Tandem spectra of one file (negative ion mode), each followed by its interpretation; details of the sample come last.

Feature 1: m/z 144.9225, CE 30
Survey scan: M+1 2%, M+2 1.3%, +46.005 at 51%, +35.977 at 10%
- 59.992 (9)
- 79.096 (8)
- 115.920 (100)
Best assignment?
Reads as inorganic or metal-containing ion. A better scan would help confirm this. Eluted at 67 s.

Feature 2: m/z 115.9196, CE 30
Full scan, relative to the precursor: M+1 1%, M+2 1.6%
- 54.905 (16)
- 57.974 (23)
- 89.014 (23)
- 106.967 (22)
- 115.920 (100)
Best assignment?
Reads as inorganic or metal-containing ion. Eluted at 67 s.

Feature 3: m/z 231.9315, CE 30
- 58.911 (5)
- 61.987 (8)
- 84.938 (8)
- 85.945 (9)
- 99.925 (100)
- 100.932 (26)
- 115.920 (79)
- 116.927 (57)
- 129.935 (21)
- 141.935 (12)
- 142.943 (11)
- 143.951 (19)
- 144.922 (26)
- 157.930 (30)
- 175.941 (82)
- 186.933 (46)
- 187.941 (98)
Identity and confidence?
Reads as inorganic or metal-containing ion. Eluted at 68 s.

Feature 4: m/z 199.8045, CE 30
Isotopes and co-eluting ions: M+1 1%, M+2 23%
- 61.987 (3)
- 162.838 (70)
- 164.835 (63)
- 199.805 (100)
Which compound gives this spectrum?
Reads as inorganic or metal-containing ion. A better scan would help confirm this. Eluted at 68 s.

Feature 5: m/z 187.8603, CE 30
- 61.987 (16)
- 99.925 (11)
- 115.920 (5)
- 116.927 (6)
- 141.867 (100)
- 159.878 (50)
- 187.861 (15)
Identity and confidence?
Reads as inorganic or metal-containing ion. Eluted at 68 s.

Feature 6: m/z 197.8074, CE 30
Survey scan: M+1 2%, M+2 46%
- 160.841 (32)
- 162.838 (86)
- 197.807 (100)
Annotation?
Reads as inorganic or metal-containing ion. A better scan would help confirm this. Eluted at 69 s.

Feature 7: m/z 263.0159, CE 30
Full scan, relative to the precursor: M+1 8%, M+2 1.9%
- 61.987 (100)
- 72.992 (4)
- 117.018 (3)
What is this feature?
Reads as inorganic or metal-containing ion. A better scan would help confirm this. Eluted at 69 s.

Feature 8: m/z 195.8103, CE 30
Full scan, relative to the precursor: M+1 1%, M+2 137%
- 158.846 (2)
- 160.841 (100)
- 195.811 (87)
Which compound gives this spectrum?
Reads as inorganic or metal-containing ion. A better scan would help confirm this. Eluted at 70 s.

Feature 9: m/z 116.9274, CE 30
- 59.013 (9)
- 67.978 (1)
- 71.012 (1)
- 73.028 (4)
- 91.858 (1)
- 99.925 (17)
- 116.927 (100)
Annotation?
Formula: undetermined. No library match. The spectrum may be mixed. Eluted at 71 s.

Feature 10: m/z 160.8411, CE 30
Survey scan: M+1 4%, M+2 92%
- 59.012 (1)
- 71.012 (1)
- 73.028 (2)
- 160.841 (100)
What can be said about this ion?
Reads as inorganic or metal-containing ion. A better scan would help confirm this. Eluted at 72 s.

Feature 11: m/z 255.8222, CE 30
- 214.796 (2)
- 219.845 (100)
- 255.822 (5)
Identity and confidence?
Reads as inorganic or metal-containing ion. A better scan would help confirm this. Eluted at 72 s.

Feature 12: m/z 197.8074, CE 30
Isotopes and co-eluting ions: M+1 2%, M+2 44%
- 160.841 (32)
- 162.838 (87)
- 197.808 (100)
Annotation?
Reads as inorganic or metal-containing ion. A better scan would help confirm this. Eluted at 72 s.

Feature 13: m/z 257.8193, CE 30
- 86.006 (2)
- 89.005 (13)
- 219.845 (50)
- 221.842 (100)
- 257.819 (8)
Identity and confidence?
Reads as inorganic or metal-containing ion. Eluted at 72 s.

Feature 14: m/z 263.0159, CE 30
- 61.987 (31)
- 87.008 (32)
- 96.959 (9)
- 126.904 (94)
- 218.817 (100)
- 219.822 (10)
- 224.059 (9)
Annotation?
Reads as inorganic or metal-containing ion. Eluted at 73 s.

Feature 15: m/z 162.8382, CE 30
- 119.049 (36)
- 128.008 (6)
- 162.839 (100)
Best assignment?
Reads as inorganic or metal-containing ion. A better scan would help confirm this. Eluted at 73 s.

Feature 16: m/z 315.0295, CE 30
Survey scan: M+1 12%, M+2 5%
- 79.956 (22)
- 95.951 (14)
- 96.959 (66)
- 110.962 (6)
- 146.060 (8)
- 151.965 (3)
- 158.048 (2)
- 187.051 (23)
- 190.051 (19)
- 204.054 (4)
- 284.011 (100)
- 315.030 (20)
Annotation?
Best ion formula, uncertain: C11H11N2O7S-. Eluted at 75 s.

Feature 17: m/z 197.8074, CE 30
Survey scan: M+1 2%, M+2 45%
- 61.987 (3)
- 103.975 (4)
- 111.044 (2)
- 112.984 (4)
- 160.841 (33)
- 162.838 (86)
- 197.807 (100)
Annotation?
Reads as inorganic or metal-containing ion. A better scan would help confirm this. Eluted at 78 s.

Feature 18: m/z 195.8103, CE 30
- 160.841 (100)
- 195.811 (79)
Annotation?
Reads as inorganic or metal-containing ion. Eluted at 79 s.

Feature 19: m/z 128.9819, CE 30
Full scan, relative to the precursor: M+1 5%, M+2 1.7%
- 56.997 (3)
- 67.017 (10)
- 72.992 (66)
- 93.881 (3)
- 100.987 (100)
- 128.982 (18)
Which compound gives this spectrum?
Precursor loses CO to 100.987. C4HO5-; most likely C4H2O5 as [M-H]-. No structure assigned. Eluted at 79 s.

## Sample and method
Source: Arabidopsis thaliana
Acquired on: Thermo Q Exactive HF hybrid Orbitrap
Sample: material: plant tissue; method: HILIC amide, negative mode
Dataset: Arabidopsis Nit1 knockout metabolomics
Repository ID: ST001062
